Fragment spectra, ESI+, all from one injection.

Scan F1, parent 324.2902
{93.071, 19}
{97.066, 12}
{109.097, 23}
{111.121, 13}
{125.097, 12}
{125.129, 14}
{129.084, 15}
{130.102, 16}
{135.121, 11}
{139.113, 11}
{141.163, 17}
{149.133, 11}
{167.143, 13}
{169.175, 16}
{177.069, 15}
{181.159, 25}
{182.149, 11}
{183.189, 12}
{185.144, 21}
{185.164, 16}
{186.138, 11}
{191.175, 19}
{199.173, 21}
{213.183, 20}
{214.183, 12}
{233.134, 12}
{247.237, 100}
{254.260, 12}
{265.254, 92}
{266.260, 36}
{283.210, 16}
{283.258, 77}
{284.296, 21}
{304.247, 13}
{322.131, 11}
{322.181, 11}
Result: Tentative composition C20H38NO2+. A better scan would help confirm this. Some main peaks are unassigned, so the spectrum may be mixed. Elutes at 7.8 min.

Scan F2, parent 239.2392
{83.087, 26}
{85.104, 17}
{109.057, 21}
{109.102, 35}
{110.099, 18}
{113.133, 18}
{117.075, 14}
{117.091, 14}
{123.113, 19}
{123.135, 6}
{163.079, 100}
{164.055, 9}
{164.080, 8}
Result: Composition C16H31O+; not identified further. A better scan would help confirm this. Some main peaks are unassigned, so the spectrum may be mixed. Elutes at 7.7 min.

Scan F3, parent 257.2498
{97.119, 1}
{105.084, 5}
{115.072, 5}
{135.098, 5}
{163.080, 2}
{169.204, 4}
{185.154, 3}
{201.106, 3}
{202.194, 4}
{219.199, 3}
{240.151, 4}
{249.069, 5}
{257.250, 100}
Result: Composition C16H33O2+; not identified further. A better scan would help confirm this. Elutes at 7.6 min.

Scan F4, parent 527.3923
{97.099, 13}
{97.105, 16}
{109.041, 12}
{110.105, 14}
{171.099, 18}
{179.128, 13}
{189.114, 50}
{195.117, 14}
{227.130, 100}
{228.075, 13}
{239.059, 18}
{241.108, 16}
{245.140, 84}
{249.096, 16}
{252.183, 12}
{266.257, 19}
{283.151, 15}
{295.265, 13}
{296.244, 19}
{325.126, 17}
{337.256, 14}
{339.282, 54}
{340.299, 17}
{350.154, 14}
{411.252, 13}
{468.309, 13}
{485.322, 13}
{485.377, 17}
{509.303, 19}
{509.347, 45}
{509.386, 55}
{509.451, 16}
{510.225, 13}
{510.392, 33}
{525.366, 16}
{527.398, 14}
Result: Composition C30H55O7+; not identified further. A better scan would help confirm this. Elutes at 7.9 min.

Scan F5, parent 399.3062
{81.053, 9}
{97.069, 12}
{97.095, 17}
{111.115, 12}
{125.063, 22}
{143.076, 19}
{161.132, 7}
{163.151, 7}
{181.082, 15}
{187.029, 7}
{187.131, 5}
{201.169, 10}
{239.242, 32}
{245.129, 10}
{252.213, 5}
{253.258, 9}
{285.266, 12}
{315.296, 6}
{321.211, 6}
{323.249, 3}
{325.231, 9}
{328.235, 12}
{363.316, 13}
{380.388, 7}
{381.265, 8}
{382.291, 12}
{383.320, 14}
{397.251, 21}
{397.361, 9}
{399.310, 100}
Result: Tentative composition C23H43O5+. A better scan would help confirm this. Some main peaks are unassigned, so the spectrum may be mixed. Elutes at 7.7 min.

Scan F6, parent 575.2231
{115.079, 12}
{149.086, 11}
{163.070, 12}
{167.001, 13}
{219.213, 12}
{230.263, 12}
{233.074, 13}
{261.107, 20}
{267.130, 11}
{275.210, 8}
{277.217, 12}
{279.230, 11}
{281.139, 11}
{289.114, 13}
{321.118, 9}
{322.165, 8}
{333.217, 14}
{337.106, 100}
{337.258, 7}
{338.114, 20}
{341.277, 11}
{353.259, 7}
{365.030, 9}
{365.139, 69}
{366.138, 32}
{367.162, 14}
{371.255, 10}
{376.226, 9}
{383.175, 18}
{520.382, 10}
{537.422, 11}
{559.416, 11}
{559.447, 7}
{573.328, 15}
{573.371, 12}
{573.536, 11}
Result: C31H36NaO9+; most likely C31H36O9 as [M+Na]+. No structure assigned. A better scan would help confirm this. Estimated probability 0.72. Elutes at 7.8 min.
Peaks:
- 333.217 C22H30NaO+
- 277.217 C18H29O2+
- 261.107 C13H18NaO4+
- 219.213 C16H27+

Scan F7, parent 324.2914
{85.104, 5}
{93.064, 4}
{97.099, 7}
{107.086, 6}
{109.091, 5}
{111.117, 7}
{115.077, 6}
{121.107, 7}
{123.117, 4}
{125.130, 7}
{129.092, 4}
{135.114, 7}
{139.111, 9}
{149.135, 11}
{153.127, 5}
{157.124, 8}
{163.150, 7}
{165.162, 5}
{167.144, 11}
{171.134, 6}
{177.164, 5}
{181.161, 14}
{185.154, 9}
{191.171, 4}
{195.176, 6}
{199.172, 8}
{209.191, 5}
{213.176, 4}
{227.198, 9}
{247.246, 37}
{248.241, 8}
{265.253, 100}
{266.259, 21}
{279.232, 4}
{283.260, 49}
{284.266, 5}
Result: Tentative composition C20H38NO2+. Estimated probability 0.64. Elutes at 7.7 min.
Peaks:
- 283.260 C18H35O2+ (loss of C2H3N)
- 279.232 C18H31O2+ (loss of C2H7N)
- 265.253 C18H33O+ (loss of C2H5NO)
- 209.191 C14H25O+
- 195.176 C13H23O+
- 185.154 C11H21O2+
- 181.161 C12H21O+
- 177.164 C13H21+
- 167.144 C11H19O+
- 157.124 C9H17O2+
- 153.127 C10H17O+
- 139.111 C9H15O+
- 129.092 C7H13O2+
- 115.077 C6H11O2+
- 111.117 C8H15+
- 107.086 C8H11+

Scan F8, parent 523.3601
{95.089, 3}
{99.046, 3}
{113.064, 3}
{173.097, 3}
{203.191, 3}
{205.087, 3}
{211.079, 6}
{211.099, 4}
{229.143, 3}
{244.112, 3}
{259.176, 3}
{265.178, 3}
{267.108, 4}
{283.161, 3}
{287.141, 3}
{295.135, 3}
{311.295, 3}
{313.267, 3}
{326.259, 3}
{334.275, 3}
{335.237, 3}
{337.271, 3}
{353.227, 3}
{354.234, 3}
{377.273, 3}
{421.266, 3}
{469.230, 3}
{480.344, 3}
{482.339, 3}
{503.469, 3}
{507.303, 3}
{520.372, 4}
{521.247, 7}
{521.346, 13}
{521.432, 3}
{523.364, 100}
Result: Composition C28H52NaO7+; not identified further. Another ion of the same compound would help confirm this. Elutes at 7.8 min.

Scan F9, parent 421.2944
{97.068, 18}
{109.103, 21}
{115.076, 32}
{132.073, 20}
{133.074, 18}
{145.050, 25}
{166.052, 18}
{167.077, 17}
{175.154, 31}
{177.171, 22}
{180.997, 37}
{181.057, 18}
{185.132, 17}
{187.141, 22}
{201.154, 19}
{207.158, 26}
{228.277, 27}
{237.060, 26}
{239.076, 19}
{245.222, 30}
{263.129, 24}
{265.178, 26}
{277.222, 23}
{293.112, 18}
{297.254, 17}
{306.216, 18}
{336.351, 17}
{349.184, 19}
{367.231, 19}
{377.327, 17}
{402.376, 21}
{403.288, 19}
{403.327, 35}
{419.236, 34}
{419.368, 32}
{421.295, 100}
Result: Tentative composition C23H42NaO5+. Another ion of the same compound would help confirm this. Some main peaks are unassigned, so the spectrum may be mixed. Elutes at 7.7 min.

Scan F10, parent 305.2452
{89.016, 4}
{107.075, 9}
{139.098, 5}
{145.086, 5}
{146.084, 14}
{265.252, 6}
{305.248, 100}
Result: Tentative composition C18H34NaO2+. Another ion of the same compound would help confirm this. Elutes at 7.7 min.

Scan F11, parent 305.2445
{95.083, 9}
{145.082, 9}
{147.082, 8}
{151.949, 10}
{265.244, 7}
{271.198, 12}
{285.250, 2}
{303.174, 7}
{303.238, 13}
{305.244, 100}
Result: Composition C18H34NaO2+; not identified further. Another ion of the same compound would help confirm this. Elutes at 7.8 min.

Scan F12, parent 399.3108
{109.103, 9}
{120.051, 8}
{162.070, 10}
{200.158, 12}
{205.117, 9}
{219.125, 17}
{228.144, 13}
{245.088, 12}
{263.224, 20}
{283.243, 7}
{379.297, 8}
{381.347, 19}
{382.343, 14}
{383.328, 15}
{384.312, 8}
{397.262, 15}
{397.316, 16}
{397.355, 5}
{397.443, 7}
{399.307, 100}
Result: Tentative composition C23H43O5+. A better scan would help confirm this. Elutes at 7.8 min.

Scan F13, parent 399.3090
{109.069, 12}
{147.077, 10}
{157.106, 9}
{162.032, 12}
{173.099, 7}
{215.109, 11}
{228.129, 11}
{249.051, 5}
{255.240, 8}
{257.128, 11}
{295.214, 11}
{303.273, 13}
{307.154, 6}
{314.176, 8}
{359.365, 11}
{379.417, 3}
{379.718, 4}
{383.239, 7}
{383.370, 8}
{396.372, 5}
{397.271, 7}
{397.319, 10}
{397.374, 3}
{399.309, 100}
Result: Tentative composition C23H43O5+. A better scan would help confirm this. Elutes at 7.8 min.

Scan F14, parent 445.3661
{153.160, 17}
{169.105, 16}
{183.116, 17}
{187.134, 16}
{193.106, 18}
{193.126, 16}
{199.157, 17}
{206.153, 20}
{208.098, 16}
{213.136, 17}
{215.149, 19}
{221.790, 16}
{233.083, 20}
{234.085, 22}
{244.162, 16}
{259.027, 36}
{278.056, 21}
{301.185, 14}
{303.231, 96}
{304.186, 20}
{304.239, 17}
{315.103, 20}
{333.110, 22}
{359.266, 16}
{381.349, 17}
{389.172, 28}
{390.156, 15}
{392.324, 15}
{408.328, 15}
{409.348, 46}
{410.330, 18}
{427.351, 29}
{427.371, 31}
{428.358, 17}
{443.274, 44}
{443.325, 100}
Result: Tentative composition C29H49O3+. Some main peaks are unassigned, so the spectrum may be mixed. Elutes at 7.8 min.

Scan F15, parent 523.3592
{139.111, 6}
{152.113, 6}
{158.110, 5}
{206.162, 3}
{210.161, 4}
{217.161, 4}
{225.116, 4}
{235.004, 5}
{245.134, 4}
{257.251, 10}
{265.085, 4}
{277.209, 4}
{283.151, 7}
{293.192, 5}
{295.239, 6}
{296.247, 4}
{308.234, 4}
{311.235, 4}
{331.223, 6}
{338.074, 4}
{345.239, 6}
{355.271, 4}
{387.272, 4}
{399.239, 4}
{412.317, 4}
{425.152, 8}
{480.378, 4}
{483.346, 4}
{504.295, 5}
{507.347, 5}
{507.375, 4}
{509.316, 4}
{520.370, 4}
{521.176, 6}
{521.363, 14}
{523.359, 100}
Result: Composition C28H52NaO7+; not identified further. Another ion of the same compound would help confirm this. Elutes at 7.8 min.

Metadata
Source: Homo sapiens
MS platform: maXis
Extract: 80% methanol
Material: skin swab
Clinical group: deceased
Method: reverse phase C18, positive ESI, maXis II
Treatment: decomposition of donor body outdoors
Dataset: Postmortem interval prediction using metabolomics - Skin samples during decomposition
